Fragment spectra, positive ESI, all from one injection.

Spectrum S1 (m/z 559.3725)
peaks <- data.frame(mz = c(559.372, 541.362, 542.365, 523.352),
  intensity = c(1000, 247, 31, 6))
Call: Tentative composition C32H51N2O6+. Estimated probability 0.57. Retention time: 6.8 min.
Assigned peaks: m/z 541.362 C32H49N2O5+; m/z 559.372 C32H51N2O6+ (precursor)
Possible structures for C32H50N2O6 [M+H]+ (probability): 0.12 CC1CC(C)CC(C)C(O)C(C#N)=CC=CCC(C2CCCC2C(=O)N2CCOCC2)OC(=O)CC(O)C(C)C1; 0.04 CC1(C)CC(C(CC(=O)O)NC(=O)CON=C2C=C3CCC4C(CCC5(C)C4CCC5(C)O)C3(C)CC2)CCO1; 0.84 something else

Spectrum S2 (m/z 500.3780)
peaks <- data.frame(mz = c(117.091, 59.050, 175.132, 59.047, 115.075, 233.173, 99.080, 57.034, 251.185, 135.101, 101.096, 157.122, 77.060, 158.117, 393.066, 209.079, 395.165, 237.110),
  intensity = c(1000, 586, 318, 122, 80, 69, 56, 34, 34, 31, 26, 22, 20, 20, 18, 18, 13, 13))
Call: [M+NH4]+ of C24H50O9, probably PPG (8), CC(O)COC(C)COC(C)COC(C)COC(C)COC(C)COC(C)COC(C)CO. Likely class: Organooxygen compounds. Estimated probability 0.85. Retention time: 7.2 min.
Assigned peaks: m/z 59.050 C3H7O+; m/z 99.080 C6H11O+; m/z 115.075 C6H11O2+; m/z 117.091 C6H13O2+; m/z 175.132 C9H19O3+; m/z 233.173 C12H25O4+
Possible structures for C24H50O9 [M+NH4]+ (probability): 0.85 PPG (8), CC(O)COC(C)COC(C)COC(C)COC(C)COC(C)COC(C)COC(C)CO; 0.15 something else

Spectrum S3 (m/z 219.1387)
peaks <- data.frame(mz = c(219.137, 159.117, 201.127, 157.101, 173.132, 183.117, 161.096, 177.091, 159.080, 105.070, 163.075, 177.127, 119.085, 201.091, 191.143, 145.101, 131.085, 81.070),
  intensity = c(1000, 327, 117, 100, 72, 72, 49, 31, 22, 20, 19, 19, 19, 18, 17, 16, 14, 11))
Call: Neutral losses: H2O to 201.127, 2 H2O to 183.117, CH2O2 to 173.132, C2H4O2 to 159.117. Low-mass fragments fit 173.132 C13H17+, 159.117 C12H15+, 157.101 C12H13+, 119.085 C9H11+, 105.070 C8H9+. Formula: undetermined. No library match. Retention time: 6.1 min.

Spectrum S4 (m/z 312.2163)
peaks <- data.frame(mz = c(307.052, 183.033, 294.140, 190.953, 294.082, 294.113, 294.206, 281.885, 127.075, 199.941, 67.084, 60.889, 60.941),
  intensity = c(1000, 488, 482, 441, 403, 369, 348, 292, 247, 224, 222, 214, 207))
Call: Tentative composition C17H30NO4+. Retention time: 5.2 min.

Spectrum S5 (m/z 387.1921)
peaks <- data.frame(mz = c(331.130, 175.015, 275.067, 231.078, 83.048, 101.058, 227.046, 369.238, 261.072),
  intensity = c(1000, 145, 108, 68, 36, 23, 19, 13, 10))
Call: Tentative composition C21H27N2O5+. A better scan would help confirm this. Retention time: 8.5 min.

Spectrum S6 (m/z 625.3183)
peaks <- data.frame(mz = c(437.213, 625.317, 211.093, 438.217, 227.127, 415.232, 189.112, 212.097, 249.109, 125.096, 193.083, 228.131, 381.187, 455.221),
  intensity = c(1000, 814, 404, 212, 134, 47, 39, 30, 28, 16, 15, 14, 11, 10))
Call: Tentative composition C30H50NaO12+. Retention time: 8.5 min.
Assigned peaks: m/z 211.093 C9H16NaO4+; m/z 227.127 C12H19O4+; m/z 415.232 C21H35O8+; m/z 437.213 C21H34NaO8+; m/z 625.317 C30H50NaO12+ (precursor)

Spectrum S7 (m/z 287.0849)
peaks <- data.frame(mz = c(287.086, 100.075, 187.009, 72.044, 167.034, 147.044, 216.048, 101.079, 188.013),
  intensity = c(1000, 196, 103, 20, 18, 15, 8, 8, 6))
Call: Low-mass fragments fit 100.075 C5H10NO+, 72.044 C3H6NO+. Formula: undetermined. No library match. Retention time: 7.7 min.

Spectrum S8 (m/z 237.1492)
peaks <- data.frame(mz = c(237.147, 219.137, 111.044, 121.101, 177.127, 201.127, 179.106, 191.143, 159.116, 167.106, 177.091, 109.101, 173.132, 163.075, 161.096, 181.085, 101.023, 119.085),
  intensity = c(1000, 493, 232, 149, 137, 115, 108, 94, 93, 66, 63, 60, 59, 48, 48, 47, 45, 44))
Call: Neutral losses: H2O to 219.137, 2 H2O to 201.127, C2H4O2 to 177.127, CH2O2 + H2O to 173.132. Low-mass fragments fit 173.132 C13H17+, 167.106 C10H15O2+, 159.116 C12H15+, 121.101 C9H13+, 119.085 C9H11+, 111.044 C6H7O2+, 109.101 C8H13+, 101.023 C4H5O3+. Formula: undetermined. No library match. Retention time: 6.1 min.

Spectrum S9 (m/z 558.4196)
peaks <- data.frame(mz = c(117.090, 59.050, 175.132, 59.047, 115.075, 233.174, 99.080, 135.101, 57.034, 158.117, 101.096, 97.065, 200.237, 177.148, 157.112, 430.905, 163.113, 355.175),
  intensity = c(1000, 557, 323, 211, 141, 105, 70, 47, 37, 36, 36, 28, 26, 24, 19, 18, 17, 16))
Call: Tentatively PPG (9), CC(O)COC(C)COC(C)COC(C)COC(C)COC(C)COC(C)COC(C)COC(C)CO (C27H56O10, [M+NH4]+). Estimated probability 0.70. Retention time: 7.8 min.
Assigned peaks: m/z 59.050 C3H7O+; m/z 99.080 C6H11O+; m/z 115.075 C6H11O2+; m/z 117.090 C6H13O2+; m/z 135.101 C6H15O3+; m/z 175.132 C9H19O3+; m/z 233.174 C12H25O4+
Possible structures for C27H56O10 [M+NH4]+ (probability): 0.70 PPG (9), CC(O)COC(C)COC(C)COC(C)COC(C)COC(C)COC(C)COC(C)COC(C)CO; 0.30 something else

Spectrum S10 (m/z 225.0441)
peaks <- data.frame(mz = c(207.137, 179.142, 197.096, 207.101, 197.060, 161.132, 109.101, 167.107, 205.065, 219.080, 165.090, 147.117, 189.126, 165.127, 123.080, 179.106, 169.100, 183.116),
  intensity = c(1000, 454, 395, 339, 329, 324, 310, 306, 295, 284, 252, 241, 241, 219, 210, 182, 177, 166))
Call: Formula: undetermined. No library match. Retention time: 6.0 min.

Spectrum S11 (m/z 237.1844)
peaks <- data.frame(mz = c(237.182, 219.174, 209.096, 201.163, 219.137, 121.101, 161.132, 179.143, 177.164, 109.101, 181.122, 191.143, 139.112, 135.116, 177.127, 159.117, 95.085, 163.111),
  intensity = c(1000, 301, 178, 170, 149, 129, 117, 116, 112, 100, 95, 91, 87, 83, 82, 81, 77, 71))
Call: Likely formula C15H24O2 ([M+H]+, ion C15H25O2+). Estimated probability 0.89. Retention time: 8.7 min.
Assigned peaks: m/z 95.085 C7H11+; m/z 109.101 C8H13+; m/z 121.101 C9H13+; m/z 135.116 C10H15+; m/z 139.112 C9H15O+; m/z 159.117 C12H15+; m/z 161.132 C12H17+; m/z 163.111 C11H15O+; m/z 177.127 C12H17O+; m/z 177.164 C13H21+; m/z 179.143 C12H19O+; m/z 181.122 C11H17O2+; m/z 201.163 C15H21+; m/z 219.174 C15H23O+; m/z 237.182 C15H25O2+ (precursor)

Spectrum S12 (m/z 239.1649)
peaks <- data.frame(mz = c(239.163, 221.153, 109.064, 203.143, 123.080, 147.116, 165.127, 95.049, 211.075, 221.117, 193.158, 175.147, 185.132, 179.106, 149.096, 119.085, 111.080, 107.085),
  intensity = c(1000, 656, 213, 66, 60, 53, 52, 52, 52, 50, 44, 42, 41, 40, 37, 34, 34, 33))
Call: Neutral losses: H2O to 221.153, 2 H2O to 203.143. Low-mass fragments fit 165.127 C11H17O+, 149.096 C10H13O+, 147.116 C11H15+, 123.080 C8H11O+, 119.085 C9H11+, 111.080 C7H11O+, 109.064 C7H9O+, 107.085 C8H11+, 95.049 C6H7O+. Formula: undetermined. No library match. Retention time: 6.6 min.

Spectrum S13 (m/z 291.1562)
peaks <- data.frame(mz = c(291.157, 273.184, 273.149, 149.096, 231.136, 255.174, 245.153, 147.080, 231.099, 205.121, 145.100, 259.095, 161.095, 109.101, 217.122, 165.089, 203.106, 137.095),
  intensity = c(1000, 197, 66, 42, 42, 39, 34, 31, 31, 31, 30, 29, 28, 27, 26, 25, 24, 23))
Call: Composition C15H24NaO4+; not identified further. Another ion of the same compound would help confirm this. Retention time: 7.1 min.

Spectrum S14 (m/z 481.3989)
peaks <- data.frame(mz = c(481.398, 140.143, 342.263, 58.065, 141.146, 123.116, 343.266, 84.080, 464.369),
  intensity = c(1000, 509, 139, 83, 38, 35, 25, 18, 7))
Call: Likely formula C28H52N2O4 ([M+H]+, ion C28H53N2O4+). Estimated probability 0.99. Retention time: 5.3 min.
Assigned peaks: m/z 58.065 C3H8N+; m/z 123.116 C9H15+; m/z 140.143 C9H18N+; m/z 342.263 C19H36NO4+; m/z 481.398 C28H53N2O4+ (precursor)
Possible structures for C28H52N2O4 [M+H]+ (probability): 0.30 Bis(2,2,6,6-tetramethyl-4-piperidyl)sebacate, CC1(C)CC(OC(=O)CCCCCCCCC(=O)OC2CC(C)(C)NC(C)(C)C2)CC(C)(C)N1; 0.04 CCCCCCCC(C(=O)OC1CC(C)(C)NC(C)(C)C1)C(=O)OC1CC(C)(C)NC(C)(C)C1; 0.66 something else

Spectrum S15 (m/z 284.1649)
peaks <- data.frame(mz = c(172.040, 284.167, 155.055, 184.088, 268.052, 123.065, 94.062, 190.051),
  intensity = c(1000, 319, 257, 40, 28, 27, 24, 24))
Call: Tentative composition C13H27NNaO2S+. Estimated probability 0.57. Retention time: 8.4 min.
Assigned peaks: m/z 172.040 C5H11NNaO2S+; m/z 284.167 C13H27NNaO2S+ (precursor)

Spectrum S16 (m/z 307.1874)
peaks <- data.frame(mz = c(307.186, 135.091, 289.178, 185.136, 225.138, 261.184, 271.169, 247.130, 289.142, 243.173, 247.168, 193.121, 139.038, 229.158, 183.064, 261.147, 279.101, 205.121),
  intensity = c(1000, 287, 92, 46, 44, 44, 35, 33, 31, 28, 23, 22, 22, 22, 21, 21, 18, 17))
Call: Tentative composition C16H28NaO4+. A better scan would help confirm this. Retention time: 7.0 min.

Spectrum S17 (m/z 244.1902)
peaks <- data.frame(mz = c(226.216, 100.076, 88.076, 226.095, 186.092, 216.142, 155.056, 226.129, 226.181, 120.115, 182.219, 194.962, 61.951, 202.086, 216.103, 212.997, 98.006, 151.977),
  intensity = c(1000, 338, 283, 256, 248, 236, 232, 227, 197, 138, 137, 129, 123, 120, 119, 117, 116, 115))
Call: Tentative composition C13H26NO3+. Retention time: 6.4 min.

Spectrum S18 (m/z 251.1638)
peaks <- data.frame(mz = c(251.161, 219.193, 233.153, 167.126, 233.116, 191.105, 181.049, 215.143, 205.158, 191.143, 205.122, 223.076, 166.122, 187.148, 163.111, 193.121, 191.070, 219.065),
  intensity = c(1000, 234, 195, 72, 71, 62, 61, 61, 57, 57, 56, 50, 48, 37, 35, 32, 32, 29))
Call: Neutral losses: H2O to 233.153, 2 H2O to 215.143, CH2O2 to 205.158, C2H4O2 to 191.143. Low-mass fragments fit 163.111 C11H15O+. Formula: undetermined. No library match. Retention time: 6.3 min.

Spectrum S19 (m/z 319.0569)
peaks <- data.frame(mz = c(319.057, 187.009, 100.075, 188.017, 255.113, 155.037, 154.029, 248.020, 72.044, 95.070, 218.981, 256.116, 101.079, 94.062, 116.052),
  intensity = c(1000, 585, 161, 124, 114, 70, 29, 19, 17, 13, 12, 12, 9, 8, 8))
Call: Likely formula C10H20N2O2S3 ([M+Na]+, ion C10H20N2NaO2S3+). Estimated probability 0.80. Retention time: 8.2 min.
Assigned peaks: m/z 100.075 C5H10NO+; m/z 154.029 C5H9NNaOS+; m/z 188.017 C5H11NNaOS2+; m/z 255.113 C10H20N2NaO2S+; m/z 319.057 C10H20N2NaO2S3+ (precursor)
Possible structures for C10H20N2O2S3 [M+Na]+ (probability): 0.20 CCN(CC)C(=O)SSSC(=O)N(CC)CC (in silico); 0.80 something else

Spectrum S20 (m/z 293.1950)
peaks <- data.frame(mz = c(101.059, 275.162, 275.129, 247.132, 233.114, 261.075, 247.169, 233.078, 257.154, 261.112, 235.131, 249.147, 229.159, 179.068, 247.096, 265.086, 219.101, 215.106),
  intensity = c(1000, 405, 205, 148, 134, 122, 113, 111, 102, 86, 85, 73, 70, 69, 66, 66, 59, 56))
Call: Composition C14H29O6+; not identified further. Retention time: 5.7 min.

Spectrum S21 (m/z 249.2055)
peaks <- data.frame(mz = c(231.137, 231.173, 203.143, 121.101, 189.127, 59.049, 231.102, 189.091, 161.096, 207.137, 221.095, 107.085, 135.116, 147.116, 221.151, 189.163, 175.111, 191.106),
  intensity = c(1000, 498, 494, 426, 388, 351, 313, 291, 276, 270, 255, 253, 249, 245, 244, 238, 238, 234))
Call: Tentative composition C13H29O4+. This spectrum alone may not be enough to confirm it. Retention time: 7.3 min.

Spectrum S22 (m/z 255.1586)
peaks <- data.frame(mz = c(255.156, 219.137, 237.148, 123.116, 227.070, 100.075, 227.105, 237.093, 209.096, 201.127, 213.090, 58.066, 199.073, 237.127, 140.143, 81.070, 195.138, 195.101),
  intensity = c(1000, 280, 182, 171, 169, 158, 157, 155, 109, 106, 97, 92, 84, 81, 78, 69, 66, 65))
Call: Composition C14H23O4+; not identified further. A better scan would help confirm this. Retention time: 6.1 min.

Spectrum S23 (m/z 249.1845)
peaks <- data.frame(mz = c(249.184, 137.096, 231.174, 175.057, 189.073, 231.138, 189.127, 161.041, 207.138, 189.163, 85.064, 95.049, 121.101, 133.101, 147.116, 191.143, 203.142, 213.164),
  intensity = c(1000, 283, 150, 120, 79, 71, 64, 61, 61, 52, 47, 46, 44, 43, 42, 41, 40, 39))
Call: Likely formula C16H24O2 ([M+H]+, ion C16H25O2+). Estimated probability 0.72. Retention time: 8.1 min.
Assigned peaks: m/z 85.064 C5H9O+; m/z 95.049 C6H7O+; m/z 121.101 C9H13+; m/z 133.101 C10H13+; m/z 137.096 C9H13O+; m/z 147.116 C11H15+; m/z 189.127 C13H17O+; m/z 189.163 C14H21+; m/z 191.143 C13H19O+; m/z 203.142 C14H19O+; m/z 207.138 C13H19O2+; m/z 213.164 C16H21+; m/z 231.174 C16H23O+; m/z 249.184 C16H25O2+ (precursor)

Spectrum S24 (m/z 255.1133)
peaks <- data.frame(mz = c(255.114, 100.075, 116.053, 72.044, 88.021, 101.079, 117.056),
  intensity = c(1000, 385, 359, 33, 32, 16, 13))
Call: Tentatively diethylcarbamothioyl N,N-diethylcarbamate, CCN(CC)C(=O)OC(=S)N(CC)CC (C10H20N2O2S, [M+Na]+). Estimated probability 0.57. Retention time: 6.4 min.
Assigned peaks: m/z 72.044 C3H6NO+; m/z 88.021 C3H6NS+; m/z 100.075 C5H10NO+; m/z 116.053 C5H10NS+; m/z 255.114 C10H20N2NaO2S+ (precursor)

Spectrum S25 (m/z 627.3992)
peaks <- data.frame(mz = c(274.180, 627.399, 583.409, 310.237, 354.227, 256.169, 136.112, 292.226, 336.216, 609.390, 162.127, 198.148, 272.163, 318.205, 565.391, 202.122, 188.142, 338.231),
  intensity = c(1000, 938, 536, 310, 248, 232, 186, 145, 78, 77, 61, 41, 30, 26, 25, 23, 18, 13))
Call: Likely formula C36H54N2O7 ([M+H]+, ion C36H55N2O7+). Estimated probability 0.85. Retention time: 6.7 min.
Assigned peaks: m/z 136.112 C9H14N+; m/z 162.127 C11H16N+; m/z 198.148 C11H20NO2+; m/z 256.169 C17H22NO+; m/z 274.180 C17H24NO2+; m/z 292.226 C18H30NO2+; m/z 310.237 C18H32NO3+; m/z 336.216 C19H30NO4+; m/z 354.227 C19H32NO5+; m/z 583.409 C35H55N2O5+; m/z 609.390 C36H53N2O6+; m/z 627.399 C36H55N2O7+ (precursor)

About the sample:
Source given for the study: environmental samples
Mass spectrometer: LTQ Orbitrap Elite
Run details: material: sea spray aerosol on filter
Dataset: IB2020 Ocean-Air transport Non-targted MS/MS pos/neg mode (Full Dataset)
